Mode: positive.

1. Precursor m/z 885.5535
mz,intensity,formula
547.2348,100,C33H31N4O4+
607.2565,58,C35H35N4O6+
579.2604,13,C34H35N4O5+
606.2465,12,C35H34N4O6+•
885.5568,10,precursor
519.2402,9,C32H31N4O3+
475.2126,5,
474.2060,5,C32H28NO3+
473.1979,4,
447.2198,3,
Interpretation: Tentatively Pheophytin-b, C=Cc1c(C)c2cc3nc(c4c5[nH]c(cc6nc(cc1[nH]2)C(C=O)=C6CC)c(C)c5C(=O)C4C(=O)OC)C(CCC(=O)OCC=C(C)CCCC(C)CCCC(C)CCCC(C)C)C3C or a related isomer (C55H72N4O6, [M+H]+). Likely class: Tetrapyrroles and derivatives. Eluted at 381 s.
Structure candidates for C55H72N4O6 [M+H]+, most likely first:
66% Pheophytin-b, C=Cc1c(C)c2cc3nc(c4c5[nH]c(cc6nc(cc1[nH]2)C(C=O)=C6CC)c(C)c5C(=O)C4C(=O)OC)C(CCC(=O)OCC=C(C)CCCC(C)CCCC(C)CCCC(C)C)C3C
34% not listed

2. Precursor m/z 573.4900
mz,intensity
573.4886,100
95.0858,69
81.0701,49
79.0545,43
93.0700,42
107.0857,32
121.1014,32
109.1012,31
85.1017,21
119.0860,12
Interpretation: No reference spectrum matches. Candidate ion formulas, none certain: C37H65O4+ 0.57. If C37H65O4+: fragments: 121.1014 C9H13+, 119.0860 C9H11+, 109.1012 C8H13+, 107.0857 C8H11+, 95.0858 C7H11+, 93.0700 C7H9+, 85.1017 C6H13+, 81.0701 C6H9+, 79.0545 C6H7+. Eluted at 360 s.

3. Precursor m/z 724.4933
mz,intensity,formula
595.4727,100,
81.0702,31,C6H9+
93.0701,28,C7H9+
121.1014,27,C9H13+
79.0545,24,C6H7+
95.0858,20,C7H11+
107.0857,19,C8H11+
119.0859,10,C9H11+
91.0546,8,C7H7+
109.1016,7,C8H13+
Interpretation: Likely CCC=CCC=CCC=CCCCCCCCC(=O)OCC(COP(=O)(O)OC)OC(=O)CCCCCCCC=CCC=CCC=CCC or a close isomer (C40H67O8P, [M+NH4]+). Eluted at 376 s.
Structure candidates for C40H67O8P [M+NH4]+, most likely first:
78% CCC=CCC=CCC=CCCCCCCCC(=O)OCC(COP(=O)(O)OC)OC(=O)CCCCCCCC=CCC=CCC=CCC
22% not listed

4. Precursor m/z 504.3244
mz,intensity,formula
375.1727,100,C21H28O4P+
431.2357,44,C25H36O4P+ (loss of C4H11N)
319.1094,35,C17H20O4P+
487.2978,22,C29H44O4P+ (loss of NH3)
263.0472,18,C13H12O4P+
281.2087,1,
Interpretation: [M+NH4]+ of C29H43O4P; best candidate, uncertain: CC(C)(C)c1cc2c(c(C(C)(C)C)c1)OP(=O)(O)Oc1c(cc(C(C)(C)C)cc1C(C)(C)C)C2. Eluted at 346 s.
Structure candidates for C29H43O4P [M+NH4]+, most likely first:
63% CC(C)(C)c1cc2c(c(C(C)(C)C)c1)OP(=O)(O)Oc1c(cc(C(C)(C)C)cc1C(C)(C)C)C2
37% not listed

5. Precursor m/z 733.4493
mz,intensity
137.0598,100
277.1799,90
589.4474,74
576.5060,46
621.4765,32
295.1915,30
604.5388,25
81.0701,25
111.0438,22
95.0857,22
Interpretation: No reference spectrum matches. No formula scored well. By mass alone: 111.0438 C6H7O2+, 95.0857 C7H11+, 81.0701 C6H9+. Eluted at 340 s.

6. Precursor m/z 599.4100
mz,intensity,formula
221.1544,100,C14H21O2+
165.0914,56,C10H13O2+
599.4105,35,precursor
147.0810,21,C10H11O+
145.1018,20,C11H13+
119.0856,20,C9H11+
121.1012,20,C9H13+
203.1435,19,C14H19O+
157.1012,18,C12H13+
133.1013,18,C10H13+
Interpretation: Ion formula probably C40H55O4+. Eluted at 351 s.

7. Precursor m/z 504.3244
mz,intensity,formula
375.1727,100,C21H28O4P+
431.2353,47,C25H36O4P+ (loss of C4H11N)
319.1097,41,C17H20O4P+
487.2984,24,C29H44O4P+ (loss of NH3)
263.0471,21,C13H12O4P+
Interpretation: [M+NH4]+ of C29H43O4P; best candidate, uncertain: CC(C)(C)c1cc2c(c(C(C)(C)C)c1)OP(=O)(O)Oc1c(cc(C(C)(C)C)cc1C(C)(C)C)C2. Eluted at 340 s.
Structure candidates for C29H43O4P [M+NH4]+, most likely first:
63% CC(C)(C)c1cc2c(c(C(C)(C)C)c1)OP(=O)(O)Oc1c(cc(C(C)(C)C)cc1C(C)(C)C)C2
37% not listed

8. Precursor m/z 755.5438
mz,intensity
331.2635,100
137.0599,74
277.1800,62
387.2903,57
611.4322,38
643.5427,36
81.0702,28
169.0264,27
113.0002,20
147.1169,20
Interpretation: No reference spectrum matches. Candidate ion formulas, none certain: C41H75N2O10+ 0.31. By mass alone: 147.1169 C11H15+, 81.0702 C6H9+. Eluted at 380 s.

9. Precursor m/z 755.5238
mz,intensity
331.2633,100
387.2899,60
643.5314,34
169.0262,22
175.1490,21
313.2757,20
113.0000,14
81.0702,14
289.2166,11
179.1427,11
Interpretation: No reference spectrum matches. No formula scored well. By mass alone: 81.0702 C6H9+. Eluted at 368 s.

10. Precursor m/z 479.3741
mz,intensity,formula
129.0547,100,C6H9O3+
127.0753,86,C7H11O2+
85.1015,38,C6H13+
95.0856,37,C7H11+
81.0701,36,C6H9+
444.3563,35,
101.0598,34,C5H9O2+
149.1328,30,C11H17+
163.1483,28,C12H19+
384.3336,27,
Interpretation: Ion formula probably C29H51O5+. Eluted at 365 s.

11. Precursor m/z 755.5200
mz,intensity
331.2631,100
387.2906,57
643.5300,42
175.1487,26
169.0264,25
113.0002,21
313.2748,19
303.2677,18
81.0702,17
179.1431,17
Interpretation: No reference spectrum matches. Candidate ion formulas, none certain: C42H76O9P+ 0.13. By mass alone: 81.0702 C6H9+. Eluted at 361 s.

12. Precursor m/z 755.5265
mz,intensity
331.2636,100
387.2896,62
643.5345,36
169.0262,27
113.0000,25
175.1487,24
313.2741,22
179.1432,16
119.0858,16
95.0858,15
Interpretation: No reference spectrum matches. No formula scored well. By mass alone: 119.0858 C9H11+, 95.0858 C7H11+. Eluted at 378 s.

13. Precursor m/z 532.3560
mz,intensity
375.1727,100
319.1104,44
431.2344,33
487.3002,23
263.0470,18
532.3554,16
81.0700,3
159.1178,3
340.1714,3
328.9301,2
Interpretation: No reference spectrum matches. Candidate ion formulas, none certain: C31H51NO4P+ 0.86. The first would be C31H50NO4P as [M+H]+. If C31H51NO4P+: main product ions: 431.2344 C25H36O4P+, 375.1727 C21H28O4P+, 319.1104 C17H20O4P+, 263.0470 C13H12O4P+. Eluted at 346 s.

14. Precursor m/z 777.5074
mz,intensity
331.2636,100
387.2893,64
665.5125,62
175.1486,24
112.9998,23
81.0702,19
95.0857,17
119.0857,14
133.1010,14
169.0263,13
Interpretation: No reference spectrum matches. No formula scored well. By mass alone: 133.1010 C10H13+, 119.0857 C9H11+, 95.0857 C7H11+, 81.0702 C6H9+. Eluted at 350 s.

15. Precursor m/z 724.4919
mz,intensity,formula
595.4724,100,
93.0702,37,C7H9+
79.0546,26,C6H7+
95.0857,26,C7H11+
81.0702,25,C6H9+
121.1018,25,C9H13+
107.0859,19,C8H11+
109.1014,15,C8H13+
135.1170,13,C10H15+
119.0858,11,C9H11+
Interpretation: Ion formula probably C38H72NNaO8P+. Another ion of the same compound would help confirm this. Eluted at 371 s.

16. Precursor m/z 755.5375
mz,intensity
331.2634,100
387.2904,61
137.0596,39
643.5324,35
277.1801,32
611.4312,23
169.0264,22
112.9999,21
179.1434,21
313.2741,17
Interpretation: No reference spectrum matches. Candidate ion formulas, none certain: C46H76O6P+ 0.34. Eluted at 379 s.

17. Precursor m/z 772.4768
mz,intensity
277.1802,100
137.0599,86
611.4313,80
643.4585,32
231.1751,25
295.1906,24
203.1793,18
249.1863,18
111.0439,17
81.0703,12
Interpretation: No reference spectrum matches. No formula scored well. By mass alone: 111.0439 C6H7O2+, 81.0703 C6H9+. Eluted at 381 s.

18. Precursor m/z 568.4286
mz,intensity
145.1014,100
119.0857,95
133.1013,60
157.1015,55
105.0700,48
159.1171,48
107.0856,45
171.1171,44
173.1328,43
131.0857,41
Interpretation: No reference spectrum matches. Candidate ion formulas, none certain: C36H59NO2P+ 0.16. By mass alone: 173.1328 C13H17+, 171.1171 C13H15+, 159.1171 C12H15+, 157.1015 C12H13+, 145.1014 C11H13+, 133.1013 C10H13+, 131.0857 C10H11+, 119.0857 C9H11+, 107.0856 C8H11+, 105.0700 C8H9+. Eluted at 363 s.

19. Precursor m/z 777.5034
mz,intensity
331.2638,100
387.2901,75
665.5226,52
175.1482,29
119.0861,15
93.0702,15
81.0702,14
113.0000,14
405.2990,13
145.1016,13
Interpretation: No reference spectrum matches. No formula scored well. By mass alone: 145.1016 C11H13+, 119.0861 C9H11+, 93.0702 C7H9+, 81.0702 C6H9+. Eluted at 370 s.

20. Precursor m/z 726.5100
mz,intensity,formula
597.4886,100,C39H65O4+
81.0702,30,C6H9+
95.0856,26,C7H11+
93.0701,22,C7H9+
79.0546,18,C6H7+
109.1015,15,C8H13+
107.0855,12,C8H11+
121.1013,12,C9H13+
133.1013,12,C10H13+
135.1171,9,C10H15+
Interpretation: Tentatively CCC=CCC=CCC=CCCCCCCCC(=O)OC(COC(=O)CCCCCCCC=CCC=CCCCCC)COP(=O)(O)OC or a related isomer (C40H69O8P, [M+NH4]+). Eluted at 349 s.
Structure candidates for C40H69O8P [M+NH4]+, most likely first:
66% CCC=CCC=CCC=CCCCCCCCC(=O)OC(COC(=O)CCCCCCCC=CCC=CCCCCC)COP(=O)(O)OC
4% CCC=CCC=CCC=CCCCCCCCCCC(=O)OC(COC(=O)CCCCCCCC=CCC=CCCC)COP(=O)(O)OC
30% not listed

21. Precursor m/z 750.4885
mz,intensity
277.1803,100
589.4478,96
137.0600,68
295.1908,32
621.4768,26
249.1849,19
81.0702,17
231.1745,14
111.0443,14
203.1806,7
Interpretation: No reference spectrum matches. No formula scored well. By mass alone: 111.0443 C6H7O2+, 81.0702 C6H9+. Eluted at 339 s.

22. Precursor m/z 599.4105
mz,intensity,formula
221.1540,100,C14H21O2+
165.0913,57,C10H13O2+
181.1226,27,C11H17O2+
119.0857,27,C9H11+
145.1014,26,C11H13+
97.0650,26,C6H9O+
203.1435,25,C14H19O+
107.0857,24,C8H11+
157.1015,22,C12H13+
93.0701,22,C7H9+
Interpretation: Ion formula probably C40H55O4+. Eluted at 339 s.

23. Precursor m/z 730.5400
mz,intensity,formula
573.4882,100,C37H65O4+
601.5203,61,C39H69O4+
95.0856,24,C7H11+
169.0263,20,C4H10O5P+
93.0700,19,C7H9+
81.0702,19,C6H9+
109.1014,19,C8H13+
79.0545,8,C6H7+
121.1013,7,C9H13+
135.1174,7,C10H15+
Interpretation: Ion formula probably C40H77NO8P+. Eluted at 364 s.

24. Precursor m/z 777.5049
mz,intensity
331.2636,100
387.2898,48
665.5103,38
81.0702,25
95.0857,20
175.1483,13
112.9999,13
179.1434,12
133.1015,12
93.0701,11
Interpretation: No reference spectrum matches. No formula scored well. By mass alone: 133.1015 C10H13+, 95.0857 C7H11+, 93.0701 C7H9+, 81.0702 C6H9+. Eluted at 365 s.

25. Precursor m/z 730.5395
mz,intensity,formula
573.4883,100,C37H65O4+
601.5203,56,C39H69O4+
95.0857,33,C7H11+
81.0701,24,C6H9+
109.1013,17,C8H13+
169.0261,16,C4H10O5P+
93.0701,13,C7H9+
79.0545,11,C6H7+
135.1172,11,C10H15+
121.1014,11,C9H13+
Interpretation: Ion formula probably C40H77NO8P+. Eluted at 347 s.

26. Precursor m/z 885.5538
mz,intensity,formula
547.2347,100,C33H31N4O4+
607.2559,60,C35H35N4O6+
606.2482,14,C35H34N4O6+•
519.2415,12,
579.2598,12,C34H35N4O5+
885.5551,9,precursor
473.1984,7,C30H25N4O2+
475.2151,6,
474.2055,5,
533.2201,2,
Interpretation: Tentatively Pheophytin-b, C=Cc1c(C)c2cc3nc(c4c5[nH]c(cc6nc(cc1[nH]2)C(C=O)=C6CC)c(C)c5C(=O)C4C(=O)OC)C(CCC(=O)OCC=C(C)CCCC(C)CCCC(C)CCCC(C)C)C3C or a related isomer (C55H72N4O6, [M+H]+). Likely class: Tetrapyrroles and derivatives. Eluted at 369 s.
Structure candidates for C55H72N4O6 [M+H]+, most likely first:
65% Pheophytin-b, C=Cc1c(C)c2cc3nc(c4c5[nH]c(cc6nc(cc1[nH]2)C(C=O)=C6CC)c(C)c5C(=O)C4C(=O)OC)C(CCC(=O)OCC=C(C)CCCC(C)CCCC(C)CCCC(C)C)C3C
35% not listed

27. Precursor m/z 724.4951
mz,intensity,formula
595.4731,100,C39H63O4+
93.0701,36,C7H9+
81.0701,30,C6H9+
95.0856,27,C7H11+
79.0545,26,C6H7+
121.1014,23,C9H13+
107.0858,21,C8H11+
135.1169,14,C10H15+
119.0856,13,C9H11+
91.0544,10,C7H7+
Interpretation: Ion formula probably C40H71NO8P+. Eluted at 382 s.

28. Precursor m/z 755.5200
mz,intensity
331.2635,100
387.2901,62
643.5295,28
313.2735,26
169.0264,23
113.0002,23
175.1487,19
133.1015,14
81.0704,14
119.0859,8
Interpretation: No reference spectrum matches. No formula scored well. By mass alone: 133.1015 C10H13+, 119.0859 C9H11+, 81.0704 C6H9+. Eluted at 356 s.

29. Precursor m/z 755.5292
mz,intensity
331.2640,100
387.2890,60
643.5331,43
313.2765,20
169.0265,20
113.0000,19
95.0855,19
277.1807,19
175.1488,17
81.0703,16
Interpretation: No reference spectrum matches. No formula scored well. By mass alone: 95.0855 C7H11+, 81.0703 C6H9+. Eluted at 378 s.

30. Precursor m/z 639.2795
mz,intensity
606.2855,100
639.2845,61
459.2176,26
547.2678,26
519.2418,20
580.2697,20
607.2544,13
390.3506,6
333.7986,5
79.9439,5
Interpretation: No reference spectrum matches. No formula scored well. Neutral losses: CH4O to 607.2544, C6H12O6 to 459.2176. Eluted at 353 s.

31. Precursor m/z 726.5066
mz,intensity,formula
597.4886,100,C39H65O4+
81.0702,37,C6H9+
95.0857,26,C7H11+
107.0858,20,C8H11+
93.0701,15,C7H9+
121.1012,14,C9H13+
79.0545,13,C6H7+
109.1014,13,C8H13+
135.1167,7,C10H15+
105.0701,7,C8H9+
Interpretation: Tentatively CCC=CCC=CCC=CCCCCCCCC(=O)OC(COC(=O)CCCCCCCC=CCC=CCCCCC)COP(=O)(O)OC or a related isomer (C40H69O8P, [M+NH4]+). Eluted at 359 s.
Structure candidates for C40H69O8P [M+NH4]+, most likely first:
65% CCC=CCC=CCC=CCCCCCCCC(=O)OC(COC(=O)CCCCCCCC=CCC=CCCCCC)COP(=O)(O)OC
4% CCC=CCC=CCC=CCCCCCCCCCC(=O)OC(COC(=O)CCCCCCCC=CCC=CCCC)COP(=O)(O)OC
31% not listed

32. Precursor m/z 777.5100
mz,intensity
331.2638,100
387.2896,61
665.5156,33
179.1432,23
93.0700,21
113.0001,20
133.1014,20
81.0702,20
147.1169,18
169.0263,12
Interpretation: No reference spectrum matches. No formula scored well. By mass alone: 147.1169 C11H15+, 133.1014 C10H13+, 93.0700 C7H9+, 81.0702 C6H9+. Eluted at 343 s.

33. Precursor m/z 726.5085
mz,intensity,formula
597.4888,100,C39H65O4+
81.0702,34,C6H9+
95.0857,31,C7H11+
93.0701,23,C7H9+
79.0546,20,C6H7+
109.1015,18,C8H13+
121.1011,18,C9H13+
107.0857,17,C8H11+
135.1170,11,C10H15+
105.0703,9,C8H9+
Interpretation: Tentatively CCC=CCC=CCC=CCCCCCCCC(=O)OC(COC(=O)CCCCCCCC=CCC=CCCCCC)COP(=O)(O)OC or a related isomer (C40H69O8P, [M+NH4]+). Likely class: Glycerophospholipids. Eluted at 343 s.
Structure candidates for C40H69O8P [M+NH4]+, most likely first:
66% CCC=CCC=CCC=CCCCCCCCC(=O)OC(COC(=O)CCCCCCCC=CCC=CCCCCC)COP(=O)(O)OC
4% CCC=CCC=CCC=CCCCCCCCCCC(=O)OC(COC(=O)CCCCCCCC=CCC=CCCC)COP(=O)(O)OC
30% not listed

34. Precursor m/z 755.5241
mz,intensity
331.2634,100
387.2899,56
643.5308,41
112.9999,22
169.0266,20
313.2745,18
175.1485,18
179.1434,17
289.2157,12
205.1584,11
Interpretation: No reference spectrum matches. Candidate ion formulas, none certain: C42H76O9P+ 0.45. Eluted at 374 s.

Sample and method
Source: Cucumis melo (melon)
Instrument: Q Exactive
Time: 5 days
Treatment: Bacillus subtilis 3610 alone
Material: leaves
Dataset: bacterized leaves
Tags: Leaves changes after bacterization
